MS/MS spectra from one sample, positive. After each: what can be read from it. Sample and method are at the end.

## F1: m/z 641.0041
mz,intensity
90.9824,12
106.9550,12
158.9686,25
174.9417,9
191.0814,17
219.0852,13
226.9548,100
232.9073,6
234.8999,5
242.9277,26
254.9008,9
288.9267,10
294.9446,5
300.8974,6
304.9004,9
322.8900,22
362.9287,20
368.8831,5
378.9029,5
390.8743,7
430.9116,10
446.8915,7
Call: Reads as inorganic or metal-containing ion. Estimated probability 0.80. RT 0.3 min.

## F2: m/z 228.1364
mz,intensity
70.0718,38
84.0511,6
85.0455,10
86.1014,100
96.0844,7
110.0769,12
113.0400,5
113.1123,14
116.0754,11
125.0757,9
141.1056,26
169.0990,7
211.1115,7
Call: Best ion formula, uncertain: C10H18N3O3+. This spectrum alone may not be enough to confirm it. Some main peaks are unassigned, so the spectrum may be mixed. RT 1.2 min.

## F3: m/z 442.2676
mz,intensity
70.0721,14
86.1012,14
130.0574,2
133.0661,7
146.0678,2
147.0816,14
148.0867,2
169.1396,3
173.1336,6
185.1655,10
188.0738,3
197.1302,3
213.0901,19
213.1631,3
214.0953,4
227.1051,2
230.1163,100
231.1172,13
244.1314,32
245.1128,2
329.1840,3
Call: Ion C20H36N5O6+, likely [M+H]+ of C20H35N5O6; structure open. This scan alone may not settle the call. Estimated probability 0.91. RT 2.3 min.
Fragment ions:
  133.0661 C9H9O+
  147.0816 C10H11O+
  173.1336 C13H17+
  185.1655 C10H21N2O+
  213.0901 C14H13O2+
Ranked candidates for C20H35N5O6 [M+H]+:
  CCC(C)C(N)C(=O)NC(C(=O)N1CCCC1C(=O)NC(CC(N)=O)C(=O)O)C(C)C (in silico) 0.07
  CC(C)CC(N)C(=O)NC(C(=O)N1CCCC1C(=O)NC(CC(N)=O)C(=O)O)C(C)C (in silico) 0.03
  none of these 0.90

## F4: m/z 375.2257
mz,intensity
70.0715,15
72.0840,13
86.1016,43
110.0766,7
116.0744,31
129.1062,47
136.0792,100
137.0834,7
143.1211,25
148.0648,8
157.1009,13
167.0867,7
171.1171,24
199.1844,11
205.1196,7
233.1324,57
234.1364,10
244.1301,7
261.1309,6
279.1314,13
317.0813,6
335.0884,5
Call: No annotation. RT 2.6 min.

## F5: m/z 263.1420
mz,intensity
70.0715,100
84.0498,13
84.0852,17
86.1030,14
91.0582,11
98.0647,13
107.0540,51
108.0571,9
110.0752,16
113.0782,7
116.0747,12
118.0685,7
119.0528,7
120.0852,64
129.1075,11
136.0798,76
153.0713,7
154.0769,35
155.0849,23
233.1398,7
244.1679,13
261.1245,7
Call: Best ion formula, uncertain: C14H19N2O3+. This spectrum alone may not be enough to confirm it. Some main peaks are unassigned, so the spectrum may be mixed. RT 2.6 min.

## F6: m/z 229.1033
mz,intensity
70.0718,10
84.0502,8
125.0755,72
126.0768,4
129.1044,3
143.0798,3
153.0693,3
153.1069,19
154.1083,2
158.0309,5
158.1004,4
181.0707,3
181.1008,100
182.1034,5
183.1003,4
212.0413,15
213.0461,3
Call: Best ion formula, uncertain: C10H17N2O2S+. This scan alone may not settle the call. RT 2.9 min.

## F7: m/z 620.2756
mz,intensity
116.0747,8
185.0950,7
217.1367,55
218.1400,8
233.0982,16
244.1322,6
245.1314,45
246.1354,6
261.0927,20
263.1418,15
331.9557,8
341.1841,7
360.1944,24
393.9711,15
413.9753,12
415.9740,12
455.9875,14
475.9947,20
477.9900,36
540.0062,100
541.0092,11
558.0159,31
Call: Ion C29H42N5O8S+, likely [M+H]+ of C29H41N5O8S; structure open. Some main peaks are unassigned, so the spectrum may be mixed. RT 3.5 min.

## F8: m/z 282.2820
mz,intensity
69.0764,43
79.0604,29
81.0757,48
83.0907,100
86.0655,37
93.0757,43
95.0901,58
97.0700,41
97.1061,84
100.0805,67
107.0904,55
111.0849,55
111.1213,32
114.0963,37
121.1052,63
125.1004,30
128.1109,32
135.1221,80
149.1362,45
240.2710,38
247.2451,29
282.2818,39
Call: Best ion formula, uncertain: C18H36NO+. This scan alone may not settle the call. Some main peaks are unassigned, so the spectrum may be mixed. RT 7.0 min.

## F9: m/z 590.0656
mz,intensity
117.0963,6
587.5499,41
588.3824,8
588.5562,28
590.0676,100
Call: Reads as inorganic or metal-containing ion. This scan alone may not settle the call. Estimated probability 0.78. RT 8.6 min.

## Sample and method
Source: Staphylococcus aureus
Mass spectrometer: maXis
Preparation in this study: Untargeted reversed-phase C18 HRLC-MS/MS on a maXis instrument.
Method: RP-C18 untargeted HRLC-MS/MS, maXis
Medium: CA-MHB
Data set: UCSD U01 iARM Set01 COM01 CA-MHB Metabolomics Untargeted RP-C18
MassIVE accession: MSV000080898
